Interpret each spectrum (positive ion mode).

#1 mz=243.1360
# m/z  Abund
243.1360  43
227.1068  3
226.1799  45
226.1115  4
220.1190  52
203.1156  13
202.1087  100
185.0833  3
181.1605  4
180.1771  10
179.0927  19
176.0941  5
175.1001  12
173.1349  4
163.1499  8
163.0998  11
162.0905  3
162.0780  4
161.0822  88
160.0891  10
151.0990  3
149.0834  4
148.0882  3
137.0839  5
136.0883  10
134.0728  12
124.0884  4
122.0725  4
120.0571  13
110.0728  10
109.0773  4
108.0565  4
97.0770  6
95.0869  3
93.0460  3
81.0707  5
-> Ion formula C12H15N6+; adduct and structure open. Another ion of the same compound would help confirm this. tR 6.6 min.

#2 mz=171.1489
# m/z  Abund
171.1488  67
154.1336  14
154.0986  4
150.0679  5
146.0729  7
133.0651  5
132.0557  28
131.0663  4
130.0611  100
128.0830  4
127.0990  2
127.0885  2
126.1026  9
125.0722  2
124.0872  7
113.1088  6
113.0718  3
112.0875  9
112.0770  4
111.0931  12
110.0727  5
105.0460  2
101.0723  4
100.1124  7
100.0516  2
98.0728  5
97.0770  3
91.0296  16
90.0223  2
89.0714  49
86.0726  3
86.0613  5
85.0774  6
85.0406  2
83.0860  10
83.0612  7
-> Best ion formula, uncertain: C9H19N2O+. This scan alone may not settle the call. tR 6.5 min.

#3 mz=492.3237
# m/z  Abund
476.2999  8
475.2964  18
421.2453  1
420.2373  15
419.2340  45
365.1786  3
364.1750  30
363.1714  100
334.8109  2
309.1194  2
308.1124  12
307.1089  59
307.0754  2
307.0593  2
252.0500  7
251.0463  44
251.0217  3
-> [M+NH4]+ of C28H43O4P; best candidate, uncertain: bis(2,4-ditert-butylphenyl) hydrogen phosphate, CC(C)(C)c1ccc(OP(=O)(O)Oc2ccc(C(C)(C)C)cc2C(C)(C)C)c(C(C)(C)C)c1. Class: Organic phosphoric acids and derivatives. Confidence 0.64. tR 6.5 min.
Assigned peaks: 251.0463 = C12H12O4P+; 307.1089 = C16H20O4P+; 363.1714 = C20H28O4P+; 419.2340 = C24H36O4P+ loss of C4H11N; 475.2964 = C28H44O4P+ loss of NH3
Possible structures for C28H43O4P [M+NH4]+ (probability): bis(2,4-ditert-butylphenyl) hydrogen phosphate, CC(C)(C)c1ccc(OP(=O)(O)Oc2ccc(C(C)(C)C)cc2C(C)(C)C)c(C(C)(C)C)c1, p=0.64; bis(2,6-ditert-butylphenyl) hydrogen phosphate, CC(C)(C)c1cccc(C(C)(C)C)c1OP(=O)(O)Oc1c(C(C)(C)C)cccc1C(C)(C)C, p=0.04; bis(3,5-ditert-butylphenyl) hydrogen phosphate, CC(C)(C)c1cc(OP(=O)(O)Oc2cc(C(C)(C)C)cc(C(C)(C)C)c2)cc(C(C)(C)C)c1, p=0.03; something else, p=0.29

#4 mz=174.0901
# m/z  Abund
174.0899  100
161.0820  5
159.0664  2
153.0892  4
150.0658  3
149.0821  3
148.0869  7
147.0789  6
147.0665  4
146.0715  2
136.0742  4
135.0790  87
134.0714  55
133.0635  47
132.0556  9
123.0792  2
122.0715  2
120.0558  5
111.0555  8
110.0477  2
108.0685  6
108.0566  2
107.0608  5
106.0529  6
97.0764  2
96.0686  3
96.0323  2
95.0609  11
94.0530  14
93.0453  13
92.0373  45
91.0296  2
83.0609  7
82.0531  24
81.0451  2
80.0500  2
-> By mass alone: 134.0714 C7H8N3+, 132.0556 C7H6N3+, 120.0558 C6H6N3+, 107.0608 C6H7N2+, 95.0609 C5H7N2+. No confident formula. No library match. tR 6.6 min.

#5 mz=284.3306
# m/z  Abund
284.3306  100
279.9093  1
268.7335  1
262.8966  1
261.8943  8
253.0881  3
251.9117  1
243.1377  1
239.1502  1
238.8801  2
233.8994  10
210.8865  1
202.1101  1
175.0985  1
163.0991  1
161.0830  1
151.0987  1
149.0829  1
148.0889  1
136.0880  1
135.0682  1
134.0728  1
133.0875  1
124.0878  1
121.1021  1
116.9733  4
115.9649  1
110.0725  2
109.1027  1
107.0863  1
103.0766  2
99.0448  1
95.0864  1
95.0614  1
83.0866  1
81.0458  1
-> No confident formula. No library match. tR 6.5 min.

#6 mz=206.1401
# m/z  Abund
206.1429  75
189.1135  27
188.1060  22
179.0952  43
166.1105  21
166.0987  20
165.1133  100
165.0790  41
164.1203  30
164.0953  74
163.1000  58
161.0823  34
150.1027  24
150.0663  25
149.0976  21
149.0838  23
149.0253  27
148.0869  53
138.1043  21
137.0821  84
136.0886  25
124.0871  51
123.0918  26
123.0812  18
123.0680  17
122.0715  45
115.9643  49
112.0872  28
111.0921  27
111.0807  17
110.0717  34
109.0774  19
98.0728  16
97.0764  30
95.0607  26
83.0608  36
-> Neutral losses: NH3 to 189.1135, C2H7N to 161.0823. By mass alone: 161.0823 C8H9N4+, 150.1027 C8H12N3+, 148.0869 C8H10N3+, 137.0821 C6H9N4+, 124.0871 C6H10N3+, 122.0715 C6H8N3+, 111.0921 C6H11N2+, 97.0764 C5H9N2+, 95.0607 C5H7N2+, 83.0608 C4H7N2+. No confident formula. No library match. tR 6.5 min.

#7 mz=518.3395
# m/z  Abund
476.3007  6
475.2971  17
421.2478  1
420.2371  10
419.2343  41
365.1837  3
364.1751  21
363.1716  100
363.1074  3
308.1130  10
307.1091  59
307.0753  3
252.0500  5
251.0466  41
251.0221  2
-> Best ion formula, uncertain: C30H49NO4P+. Confidence 0.70. tR 6.4 min.
Assigned peaks: 251.0466 = C12H12O4P+; 307.1091 = C16H20O4P+; 363.1716 = C20H28O4P+; 419.2343 = C24H36O4P+ loss of C6H13N; 475.2971 = C28H44O4P+ loss of C2H5N

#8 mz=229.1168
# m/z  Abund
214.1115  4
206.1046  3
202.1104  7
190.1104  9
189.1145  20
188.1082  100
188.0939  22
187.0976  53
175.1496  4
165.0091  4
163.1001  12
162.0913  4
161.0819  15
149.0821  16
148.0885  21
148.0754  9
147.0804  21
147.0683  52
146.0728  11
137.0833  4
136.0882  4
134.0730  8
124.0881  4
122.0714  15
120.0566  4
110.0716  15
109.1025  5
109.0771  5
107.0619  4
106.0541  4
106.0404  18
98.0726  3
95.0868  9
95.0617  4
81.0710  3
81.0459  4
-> By mass alone: 149.0821 C7H9N4+, 122.0714 C6H8N3+. No confident formula. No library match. tR 6.6 min.

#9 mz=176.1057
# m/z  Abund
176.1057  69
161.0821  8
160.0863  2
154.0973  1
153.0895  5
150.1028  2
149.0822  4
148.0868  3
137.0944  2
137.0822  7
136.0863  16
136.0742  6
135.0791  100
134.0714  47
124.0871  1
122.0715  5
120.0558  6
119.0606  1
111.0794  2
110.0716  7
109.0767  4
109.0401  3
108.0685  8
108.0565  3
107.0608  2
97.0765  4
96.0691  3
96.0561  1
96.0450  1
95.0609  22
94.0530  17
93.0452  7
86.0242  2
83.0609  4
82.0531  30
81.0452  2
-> By mass alone: 161.0821 C8H9N4+, 137.0822 C6H9N4+, 136.0863 C7H10N3+, 134.0714 C7H8N3+, 122.0715 C6H8N3+, 120.0558 C6H6N3+. No confident formula. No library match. tR 6.4 min.

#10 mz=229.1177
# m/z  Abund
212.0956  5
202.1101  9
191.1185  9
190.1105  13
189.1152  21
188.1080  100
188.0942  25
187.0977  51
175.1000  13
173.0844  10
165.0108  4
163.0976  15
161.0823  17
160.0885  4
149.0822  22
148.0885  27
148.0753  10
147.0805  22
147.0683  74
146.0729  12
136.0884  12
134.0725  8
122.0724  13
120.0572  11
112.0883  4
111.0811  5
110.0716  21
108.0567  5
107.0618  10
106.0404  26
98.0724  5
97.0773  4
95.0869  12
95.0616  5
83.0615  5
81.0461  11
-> By mass alone: 161.0823 C8H9N4+, 149.0822 C7H9N4+, 110.0716 C5H8N3+. Commonly read as 110.0716 (histidine immonium), though other structures fit. No confident formula. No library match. tR 6.4 min.

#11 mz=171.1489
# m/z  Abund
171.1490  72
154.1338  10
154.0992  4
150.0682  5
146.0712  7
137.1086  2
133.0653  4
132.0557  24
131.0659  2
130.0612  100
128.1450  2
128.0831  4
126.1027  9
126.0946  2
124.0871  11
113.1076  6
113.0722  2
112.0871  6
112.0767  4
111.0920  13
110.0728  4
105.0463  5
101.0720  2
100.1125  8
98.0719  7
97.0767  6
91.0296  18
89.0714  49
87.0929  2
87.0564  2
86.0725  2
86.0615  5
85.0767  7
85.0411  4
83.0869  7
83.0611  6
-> Best ion formula, uncertain: C9H19N2O+. This scan alone may not settle the call. tR 6.6 min.

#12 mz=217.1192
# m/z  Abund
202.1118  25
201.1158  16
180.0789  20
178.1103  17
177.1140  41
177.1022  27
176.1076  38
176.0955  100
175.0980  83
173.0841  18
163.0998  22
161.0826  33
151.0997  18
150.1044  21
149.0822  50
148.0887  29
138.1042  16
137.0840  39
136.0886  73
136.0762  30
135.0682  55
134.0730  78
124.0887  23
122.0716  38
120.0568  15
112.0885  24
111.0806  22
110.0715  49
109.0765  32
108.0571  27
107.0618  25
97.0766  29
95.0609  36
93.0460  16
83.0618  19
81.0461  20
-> By mass alone: 149.0822 C7H9N4+, 111.0806 C7H11O+, 110.0715 C5H8N3+, 109.0765 C6H9N2+, 97.0766 C5H9N2+, 95.0609 C5H7N2+. Commonly read as 110.0715 (histidine immonium), though other structures fit. No confident formula. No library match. tR 6.6 min.

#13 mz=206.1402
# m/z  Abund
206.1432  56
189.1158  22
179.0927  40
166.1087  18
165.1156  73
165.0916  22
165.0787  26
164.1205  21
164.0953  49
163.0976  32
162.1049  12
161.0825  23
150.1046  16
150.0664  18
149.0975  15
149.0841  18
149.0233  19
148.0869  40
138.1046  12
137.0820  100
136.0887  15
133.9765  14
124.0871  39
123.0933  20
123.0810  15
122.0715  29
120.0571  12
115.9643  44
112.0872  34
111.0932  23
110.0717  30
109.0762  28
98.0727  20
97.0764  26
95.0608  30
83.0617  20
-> Neutral losses: C2H7N to 161.0825. By mass alone: 166.1087 C7H12N5+, 161.0825 C8H9N4+, 148.0869 C8H10N3+, 124.0871 C6H10N3+, 122.0715 C6H8N3+, 109.0762 C6H9N2+, 97.0764 C5H9N2+, 95.0608 C5H7N2+. No confident formula. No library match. tR 6.6 min.

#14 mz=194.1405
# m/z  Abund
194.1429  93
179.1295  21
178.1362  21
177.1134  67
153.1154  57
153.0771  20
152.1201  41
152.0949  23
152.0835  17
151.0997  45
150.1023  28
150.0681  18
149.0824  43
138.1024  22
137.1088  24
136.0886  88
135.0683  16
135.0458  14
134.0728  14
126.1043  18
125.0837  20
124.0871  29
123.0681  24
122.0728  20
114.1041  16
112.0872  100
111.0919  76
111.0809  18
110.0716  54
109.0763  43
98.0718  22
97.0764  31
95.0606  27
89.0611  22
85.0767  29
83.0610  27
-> Neutral losses: NH3 to 177.1134, C3H6 to 152.0949, C2H7N to 149.0824. By mass alone: 150.1023 C8H12N3+, 149.0824 C7H9N4+, 138.1024 C7H12N3+, 124.0871 C6H10N3+, 111.0919 C6H11N2+, 109.0763 C6H9N2+, 97.0764 C5H9N2+, 95.0606 C5H7N2+, 85.0767 C4H9N2+, 83.0610 C4H7N2+. No confident formula. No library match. tR 6.6 min.

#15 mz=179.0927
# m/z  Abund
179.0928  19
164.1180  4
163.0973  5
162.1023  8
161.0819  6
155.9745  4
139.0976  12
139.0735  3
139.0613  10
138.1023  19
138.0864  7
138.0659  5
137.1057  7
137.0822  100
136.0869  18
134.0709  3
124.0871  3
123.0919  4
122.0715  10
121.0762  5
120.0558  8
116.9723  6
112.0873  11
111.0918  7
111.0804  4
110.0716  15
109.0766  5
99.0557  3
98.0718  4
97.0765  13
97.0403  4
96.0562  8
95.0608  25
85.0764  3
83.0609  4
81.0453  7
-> Ion C8H11N4O+, likely [M+H]+ of C8H10N4O; structure open. Confidence 0.83. tR 6.6 min.
Assigned peaks: 81.0453 = C4H5N2+ loss of C4H6N2O; 83.0609 = C4H7N2+ loss of C4H4N2O; 95.0608 = C5H7N2+ loss of C3H4N2O; 96.0562 = C4H6N3+ loss of C4H5NO; 97.0765 = C5H9N2+ loss of C3H2N2O; 109.0766 = C6H9N2+ loss of C2H2N2O; 110.0716 = C5H8N3+ loss of C3H3NO; 111.0918 = C6H11N2+ loss of C2N2O; 112.0873 = C5H10N3+ loss of C3HNO; 120.0558 = C6H6N3+ loss of C2H5NO; 121.0762 = C7H9N2+ loss of CH2N2O; 122.0715 = C6H8N3+ loss of C2H3NO; 136.0869 = C7H10N3+ loss of HNCO; 137.0822 = C6H9N4+ loss of C2H2O; 138.0659 = C6H8N3O+ loss of C2H3N; 139.0613 = C5H7N4O+ loss of C3H4; 161.0819 = C8H9N4+ loss of H2O; 179.0928 = C8H11N4O+ precursor

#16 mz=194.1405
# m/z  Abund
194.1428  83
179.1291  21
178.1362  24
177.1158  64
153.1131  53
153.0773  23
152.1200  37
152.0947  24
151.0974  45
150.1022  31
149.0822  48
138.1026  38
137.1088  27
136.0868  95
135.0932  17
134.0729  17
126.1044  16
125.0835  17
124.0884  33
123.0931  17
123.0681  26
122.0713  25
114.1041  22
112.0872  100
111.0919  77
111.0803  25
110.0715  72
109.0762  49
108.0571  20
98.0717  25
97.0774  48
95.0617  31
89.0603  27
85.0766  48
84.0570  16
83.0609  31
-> Neutral losses: C3H6 to 152.0947, C2H7N to 149.0822. Ranked ion formulas (unconfirmed): C9H16N5+ (65% of fragment height). Top candidate: [M+H]+ of C9H15N5. Under C9H16N5+: main product ions: 153.1131 C7H13N4+, 151.0974 C7H11N4+, 150.1022 C8H12N3+, 149.0822 C7H9N4+, 138.1026 C7H12N3+, 136.0868 C7H10N3+, 122.0713 C6H8N3+, 112.0872 C5H10N3+, 111.0919 C6H11N2+, 110.0715 C5H8N3+, 109.0762 C6H9N2+, 98.0717 C4H8N3+, 85.0766 C4H9N2+, 83.0609 C4H7N2+. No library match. tR 6.5 min.

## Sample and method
Listed for the study as a whole: Homo sapiens, environmental samples
Acquired on: Orbitrap (Q-Exactive)
Study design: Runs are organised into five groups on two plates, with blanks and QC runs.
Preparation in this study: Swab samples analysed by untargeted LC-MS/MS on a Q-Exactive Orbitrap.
Material: swab
Accession: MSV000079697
